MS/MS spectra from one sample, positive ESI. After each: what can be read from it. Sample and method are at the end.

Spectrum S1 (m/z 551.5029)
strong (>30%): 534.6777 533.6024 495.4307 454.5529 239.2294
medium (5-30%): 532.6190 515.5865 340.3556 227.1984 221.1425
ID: Composition C35H67O4+; not identified further. This scan alone may not settle the call. Retention time: 48.2 min.

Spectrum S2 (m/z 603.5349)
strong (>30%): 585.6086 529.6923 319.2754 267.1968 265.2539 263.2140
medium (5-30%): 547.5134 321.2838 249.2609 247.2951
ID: Best ion formula, uncertain: C39H71O4+. Retention time: 50.4 min.

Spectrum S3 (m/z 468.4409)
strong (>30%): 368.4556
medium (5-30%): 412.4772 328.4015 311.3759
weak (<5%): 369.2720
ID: Composition C29H58NO3+; not identified further. This scan alone may not settle the call. Much of the strong signal is not assigned to this ion. Retention time: 51.0 min.

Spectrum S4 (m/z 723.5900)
strong (>30%): 467.4103 [C29H55O4+] 340.3356
medium (5-30%): 693.4152 662.6437 623.5829 540.5059 422.3736 340.9777 302.1996 [C18H26N2O2+•] 283.2662
ID: Ion C42H79N2O7+, likely [M+H]+ of C42H78N2O7; structure open. This scan alone may not settle the call. Retention time: 51.1 min.
Candidates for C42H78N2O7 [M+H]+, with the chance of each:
CCCCCCCCCCCCCCCC(=O)OCCN1C(C)(C)CC(OC(=O)CCC(=O)OC2CC(C)(C)N(CCO)C(C)(C)C2)CC1(C)C (in silico) 12%
other 88%

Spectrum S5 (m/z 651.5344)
strong (>30%): 341.3215 [C25H41+]
medium (5-30%): 633.6263 367.2888 293.2312 267.2863 211.0954 [C11H15O4+] 201.1569 199.1041 183.1755 [C12H23O+] 171.0724
ID: Ion C43H71O4+, likely [M+H-H2O]+ of C43H72O5; structure open. Likely class: Glycerolipids. This scan alone may not settle the call. Retention time: 49.6 min.

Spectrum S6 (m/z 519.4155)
strong (>30%): 502.4585 501.4763 210.1846 [C13H24NO+] 182.1533 [C11H20NO+] 151.1477 [C11H19+] 137.1325 [C10H17+] 123.1168 [C9H15+] 109.1010 [C8H13+] 97.1011 [C7H13+] 95.0856 [C7H11+]
ID: Best ion formula, uncertain: C31H55N2O4+. Retention time: 49.9 min.

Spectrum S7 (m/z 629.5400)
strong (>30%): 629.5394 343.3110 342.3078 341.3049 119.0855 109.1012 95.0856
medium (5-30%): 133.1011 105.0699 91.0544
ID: Small ions: 133.1011 C10H13+, 119.0855 C9H11+, 109.1012 C8H13+, 105.0699 C8H9+, 95.0856 C7H11+, 91.0544 C7H7+. Possible markers: 91.0544 (benzyl or tropylium). Retention time: 50.1 min.

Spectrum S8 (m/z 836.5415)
strong (>30%): 652.5366 184.0730 [C5H15NO4P+]
medium (5-30%): 739.5696 693.4461 [C39H66O8P+] 569.4539 342.3061 341.3041 [C21H41O3+] 185.0768 146.9813 95.0854 [C7H11+]
ID: Ion C46H79NO10P+, likely [M+H]+ of C46H78NO10P; structure open. Retention time: 49.9 min.

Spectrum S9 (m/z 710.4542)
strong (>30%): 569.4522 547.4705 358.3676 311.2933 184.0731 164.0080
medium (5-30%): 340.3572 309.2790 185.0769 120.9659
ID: No confident match or formula. Retention time: 49.8 min.

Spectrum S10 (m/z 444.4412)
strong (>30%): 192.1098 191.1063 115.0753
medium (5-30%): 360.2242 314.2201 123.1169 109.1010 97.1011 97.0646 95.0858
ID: Best ion formula, uncertain: C27H58NO3+. This scan alone may not settle the call. Retention time: 48.4 min.

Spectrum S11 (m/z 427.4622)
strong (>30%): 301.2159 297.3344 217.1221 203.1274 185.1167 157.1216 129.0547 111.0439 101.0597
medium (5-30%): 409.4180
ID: Not annotated. Retention time: 48.4 min.

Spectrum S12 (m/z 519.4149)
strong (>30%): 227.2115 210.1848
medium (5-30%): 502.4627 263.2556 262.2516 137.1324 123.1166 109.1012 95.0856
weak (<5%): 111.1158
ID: Small ions: 137.1324 C10H17+, 123.1166 C9H15+, 109.1012 C8H13+, 95.0856 C7H11+. Formula candidates: C31H55N2O4+ 0.50. Retention time: 48.7 min.

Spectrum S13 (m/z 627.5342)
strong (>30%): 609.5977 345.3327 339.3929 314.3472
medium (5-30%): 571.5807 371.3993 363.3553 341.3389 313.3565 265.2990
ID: Best ion formula, uncertain: C41H71O4+. This scan alone may not settle the call. Retention time: 49.0 min.

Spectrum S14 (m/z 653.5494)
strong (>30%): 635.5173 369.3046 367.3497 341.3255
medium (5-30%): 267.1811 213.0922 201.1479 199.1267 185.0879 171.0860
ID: Composition C43H73O4+; not identified further. This scan alone may not settle the call. Retention time: 50.5 min.

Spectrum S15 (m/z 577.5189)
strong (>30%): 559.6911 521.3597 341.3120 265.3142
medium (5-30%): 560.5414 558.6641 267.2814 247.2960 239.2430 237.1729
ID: Best ion formula, uncertain: C37H69O4+. Retention time: 50.7 min.

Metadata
Sample origin: Homo sapiens
Mass spectrometer: LTQ Orbitrap Velos
Time: 36 h
Treatment: mock infection (control)
Method: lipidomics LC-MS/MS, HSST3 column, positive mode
Material: primary lung fibroblasts
Data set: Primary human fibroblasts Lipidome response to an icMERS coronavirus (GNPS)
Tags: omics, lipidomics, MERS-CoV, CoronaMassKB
